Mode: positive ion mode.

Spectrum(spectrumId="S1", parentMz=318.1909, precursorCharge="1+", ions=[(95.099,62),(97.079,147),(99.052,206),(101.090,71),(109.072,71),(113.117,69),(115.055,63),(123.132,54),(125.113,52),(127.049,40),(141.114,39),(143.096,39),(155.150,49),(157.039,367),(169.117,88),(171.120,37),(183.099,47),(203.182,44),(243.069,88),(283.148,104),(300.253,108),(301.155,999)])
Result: Composition C15H28NO6+; not identified further. This scan alone may not settle the call. Eluted at 2.4 min.

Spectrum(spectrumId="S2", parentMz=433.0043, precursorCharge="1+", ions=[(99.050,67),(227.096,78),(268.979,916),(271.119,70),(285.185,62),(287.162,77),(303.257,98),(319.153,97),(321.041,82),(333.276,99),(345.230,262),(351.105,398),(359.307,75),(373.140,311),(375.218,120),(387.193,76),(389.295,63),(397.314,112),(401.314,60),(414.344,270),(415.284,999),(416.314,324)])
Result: Probably not a sample metabolite as such: salt cluster ion, C10H15O10Na6+. This scan alone may not settle the call. Confidence 0.85. Eluted at 2.9 min.

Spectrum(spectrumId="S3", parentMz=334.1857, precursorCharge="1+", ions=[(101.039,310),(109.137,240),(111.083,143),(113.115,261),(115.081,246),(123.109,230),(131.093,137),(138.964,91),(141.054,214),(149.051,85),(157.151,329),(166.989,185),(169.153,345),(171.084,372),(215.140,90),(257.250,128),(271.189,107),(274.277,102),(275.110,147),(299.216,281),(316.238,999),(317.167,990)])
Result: Composition C15H28NO7+; not identified further. This scan alone may not settle the call. Some main peaks are unassigned, so the spectrum may be mixed. Eluted at 2.9 min.

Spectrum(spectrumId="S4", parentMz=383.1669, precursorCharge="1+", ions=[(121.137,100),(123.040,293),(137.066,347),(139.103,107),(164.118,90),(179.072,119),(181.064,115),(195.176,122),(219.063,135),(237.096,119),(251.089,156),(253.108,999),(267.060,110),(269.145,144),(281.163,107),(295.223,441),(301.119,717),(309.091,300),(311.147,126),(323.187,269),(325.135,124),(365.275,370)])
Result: Best ion formula, uncertain: C17H28NaO8+. This scan alone may not settle the call. Eluted at 2.6 min.

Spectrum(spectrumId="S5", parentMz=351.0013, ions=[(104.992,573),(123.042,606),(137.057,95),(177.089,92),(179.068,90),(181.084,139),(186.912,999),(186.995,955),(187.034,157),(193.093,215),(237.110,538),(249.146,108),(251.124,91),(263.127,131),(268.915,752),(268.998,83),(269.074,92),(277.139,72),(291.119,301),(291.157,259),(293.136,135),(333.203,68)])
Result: Probably not a sample metabolite as such: salt cluster ion, C8H12O8Na5+. This scan alone may not settle the call. Confidence 0.95. Eluted at 2.8 min.

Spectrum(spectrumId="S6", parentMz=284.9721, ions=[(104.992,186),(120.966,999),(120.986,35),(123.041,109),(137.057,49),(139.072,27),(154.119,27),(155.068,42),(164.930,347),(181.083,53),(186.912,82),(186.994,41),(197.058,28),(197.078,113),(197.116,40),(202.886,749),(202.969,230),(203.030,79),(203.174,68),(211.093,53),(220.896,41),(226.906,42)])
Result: Likely inorganic or metal-containing ion. Confidence 0.80. Eluted at 2.8 min.

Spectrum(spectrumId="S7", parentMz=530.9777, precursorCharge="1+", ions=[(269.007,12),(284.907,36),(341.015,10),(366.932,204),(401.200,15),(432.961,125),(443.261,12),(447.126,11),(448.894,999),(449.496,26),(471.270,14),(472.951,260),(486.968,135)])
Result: Likely inorganic or metal-containing ion. Confidence 0.80. Eluted at 2.7 min.

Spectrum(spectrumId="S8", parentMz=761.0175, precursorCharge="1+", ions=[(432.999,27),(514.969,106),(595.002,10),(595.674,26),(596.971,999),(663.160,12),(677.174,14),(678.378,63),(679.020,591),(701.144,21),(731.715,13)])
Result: Probably not a sample metabolite as such: salt cluster ion, C18H27O18Na10+. This scan alone may not settle the call. Confidence 0.84. Eluted at 2.8 min.

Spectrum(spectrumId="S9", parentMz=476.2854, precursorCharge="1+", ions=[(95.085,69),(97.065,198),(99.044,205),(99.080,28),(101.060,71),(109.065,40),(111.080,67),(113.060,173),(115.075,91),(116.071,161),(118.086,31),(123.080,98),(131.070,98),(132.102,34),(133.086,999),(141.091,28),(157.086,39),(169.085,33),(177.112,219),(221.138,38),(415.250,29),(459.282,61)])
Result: Best ion formula, uncertain: C23H42NO9+. Confidence 0.75. Eluted at 2.4 min.
Annotated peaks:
95.085 = C7H11+
97.065 = C6H9O+
99.044 = C5H7O2+
101.060 = C5H9O2+
109.065 = C7H9O+
111.080 = C7H11O+
113.060 = C6H9O2+
115.075 = C6H11O2+
123.080 = C8H11O+
131.070 = C6H11O3+
133.086 = C6H13O3+
177.112 = C8H17O4+

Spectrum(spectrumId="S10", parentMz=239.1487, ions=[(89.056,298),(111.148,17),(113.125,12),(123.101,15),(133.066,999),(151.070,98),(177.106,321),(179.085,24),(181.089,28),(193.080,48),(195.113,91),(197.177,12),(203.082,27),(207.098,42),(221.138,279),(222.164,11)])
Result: Composition C10H23O6+; not identified further. This scan alone may not settle the call. Some main peaks are unassigned, so the spectrum may be mixed. Eluted at 2.5 min.

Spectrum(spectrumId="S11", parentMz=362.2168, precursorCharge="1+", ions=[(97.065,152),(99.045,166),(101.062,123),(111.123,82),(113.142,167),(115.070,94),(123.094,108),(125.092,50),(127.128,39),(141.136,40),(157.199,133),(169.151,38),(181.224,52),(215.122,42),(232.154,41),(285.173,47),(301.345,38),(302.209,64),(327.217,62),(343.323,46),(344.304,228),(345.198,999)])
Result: Composition C17H32NO7+; not identified further. This scan alone may not settle the call. Eluted at 2.5 min.

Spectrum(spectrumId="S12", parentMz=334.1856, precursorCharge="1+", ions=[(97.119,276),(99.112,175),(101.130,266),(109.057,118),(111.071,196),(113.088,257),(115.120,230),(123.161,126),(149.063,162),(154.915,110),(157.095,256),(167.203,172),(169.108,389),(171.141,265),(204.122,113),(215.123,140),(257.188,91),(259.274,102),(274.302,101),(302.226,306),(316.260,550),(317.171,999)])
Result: Composition C15H28NO7+; not identified further. This scan alone may not settle the call. Some main peaks are unassigned, so the spectrum may be mixed. Eluted at 2.5 min.

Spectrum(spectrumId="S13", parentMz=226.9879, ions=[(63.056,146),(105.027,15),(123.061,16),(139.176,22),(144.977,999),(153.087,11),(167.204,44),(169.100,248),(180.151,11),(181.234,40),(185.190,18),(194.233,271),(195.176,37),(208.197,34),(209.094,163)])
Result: Probably not a sample metabolite as such: salt cluster ion, C4H7O5Na4+. This scan alone may not settle the call. Confidence 0.95. Eluted at 2.8 min.

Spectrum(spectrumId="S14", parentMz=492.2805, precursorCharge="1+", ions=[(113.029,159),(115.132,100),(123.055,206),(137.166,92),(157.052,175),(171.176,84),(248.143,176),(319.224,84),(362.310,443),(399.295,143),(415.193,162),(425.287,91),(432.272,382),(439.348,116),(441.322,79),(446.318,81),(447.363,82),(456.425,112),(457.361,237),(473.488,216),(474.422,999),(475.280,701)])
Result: Composition C23H42NO10+; not identified further. This scan alone may not settle the call. Eluted at 2.4 min.

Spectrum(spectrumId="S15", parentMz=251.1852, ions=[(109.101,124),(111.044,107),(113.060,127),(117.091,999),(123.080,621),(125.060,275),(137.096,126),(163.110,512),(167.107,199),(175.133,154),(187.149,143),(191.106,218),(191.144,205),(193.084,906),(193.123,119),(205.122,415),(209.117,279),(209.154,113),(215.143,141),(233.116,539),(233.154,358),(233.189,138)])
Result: Best ion formula, uncertain: C12H27O5+. This spectrum alone may not be enough to confirm it. Eluted at 2.9 min.

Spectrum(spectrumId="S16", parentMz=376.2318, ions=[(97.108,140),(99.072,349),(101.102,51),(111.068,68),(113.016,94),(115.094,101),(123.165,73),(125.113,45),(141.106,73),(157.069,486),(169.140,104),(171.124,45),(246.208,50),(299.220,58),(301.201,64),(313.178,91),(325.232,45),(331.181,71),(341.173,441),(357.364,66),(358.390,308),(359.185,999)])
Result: Best ion formula, uncertain: C18H34NO7+. This scan alone may not settle the call. Some main peaks are unassigned, so the spectrum may be mixed. Eluted at 3.2 min.

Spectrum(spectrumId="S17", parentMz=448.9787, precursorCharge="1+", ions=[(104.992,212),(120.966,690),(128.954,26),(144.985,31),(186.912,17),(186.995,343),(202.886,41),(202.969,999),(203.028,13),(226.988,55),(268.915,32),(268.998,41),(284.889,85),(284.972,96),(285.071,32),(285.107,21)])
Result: Likely inorganic or metal-containing ion. Confidence 0.80. Eluted at 2.7 min.

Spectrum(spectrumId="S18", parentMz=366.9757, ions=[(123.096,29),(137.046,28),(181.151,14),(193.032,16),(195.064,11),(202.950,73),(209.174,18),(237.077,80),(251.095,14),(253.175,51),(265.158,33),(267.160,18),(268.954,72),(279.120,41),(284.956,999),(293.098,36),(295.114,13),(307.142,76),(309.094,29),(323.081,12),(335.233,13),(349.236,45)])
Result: Probably not a sample metabolite as such: salt cluster ion, C6H12O10PNa4+. This scan alone may not settle the call. Confidence 0.70. Eluted at 2.7 min.

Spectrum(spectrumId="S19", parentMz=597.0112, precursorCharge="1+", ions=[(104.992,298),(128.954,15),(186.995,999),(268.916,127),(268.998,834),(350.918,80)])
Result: Probably not a sample metabolite as such: salt cluster ion, C14H21O14Na8+. Confidence 0.94. Eluted at 2.7 min.

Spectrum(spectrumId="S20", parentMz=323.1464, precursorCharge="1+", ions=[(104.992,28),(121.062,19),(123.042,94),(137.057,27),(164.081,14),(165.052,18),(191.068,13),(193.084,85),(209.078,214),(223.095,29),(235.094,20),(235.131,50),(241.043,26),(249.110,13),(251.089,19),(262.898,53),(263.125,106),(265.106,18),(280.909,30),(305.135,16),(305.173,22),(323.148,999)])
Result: Ion C15H24NaO6+, likely [M+Na]+ of C15H24O6; structure open. Confidence 0.74. Eluted at 2.6 min.
Annotated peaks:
121.062 = C6H10NaO+
123.042 = C5H8NaO2+
137.057 = C6H10NaO2+
165.052 = C7H10NaO3+
191.068 = C9H12NaO3+
193.084 = C9H14NaO3+
209.078 = C9H14NaO4+
223.095 = C10H16NaO4+
235.094 = C11H16NaO4+
235.131 = C12H20NaO3+
249.110 = C12H18NaO4+
251.089 = C11H16NaO5+
263.125 = C13H20NaO4+
305.135 = C15H22NaO5+
323.148 = C15H24NaO6+ precursor

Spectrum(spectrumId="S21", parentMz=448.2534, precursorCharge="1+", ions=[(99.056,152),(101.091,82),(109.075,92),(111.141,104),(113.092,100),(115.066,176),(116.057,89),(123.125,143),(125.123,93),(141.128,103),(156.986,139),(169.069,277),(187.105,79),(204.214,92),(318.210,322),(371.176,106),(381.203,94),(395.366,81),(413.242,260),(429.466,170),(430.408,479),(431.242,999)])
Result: Small ions: 141.128 C9H17O+, 109.075 C6H9N2+. Eluted at 2.5 min.

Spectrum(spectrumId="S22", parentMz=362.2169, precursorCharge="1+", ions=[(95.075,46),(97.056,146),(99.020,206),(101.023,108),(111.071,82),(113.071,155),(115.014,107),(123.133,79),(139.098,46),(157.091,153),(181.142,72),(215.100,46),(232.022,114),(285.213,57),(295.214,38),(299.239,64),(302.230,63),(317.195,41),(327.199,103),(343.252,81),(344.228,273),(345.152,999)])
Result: Composition C17H32NO7+; not identified further. This scan alone may not settle the call. Some main peaks are unassigned, so the spectrum may be mixed. Eluted at 2.9 min.

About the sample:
Sample origin: Homo sapiens
Instrument: LTQ Velos ETD
Study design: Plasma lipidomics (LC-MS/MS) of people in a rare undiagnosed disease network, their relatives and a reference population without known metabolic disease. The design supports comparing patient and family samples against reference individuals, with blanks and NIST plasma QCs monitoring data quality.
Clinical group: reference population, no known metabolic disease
Method: LC-MS/MS lipidomics positive mode
Material: blood plasma
Title: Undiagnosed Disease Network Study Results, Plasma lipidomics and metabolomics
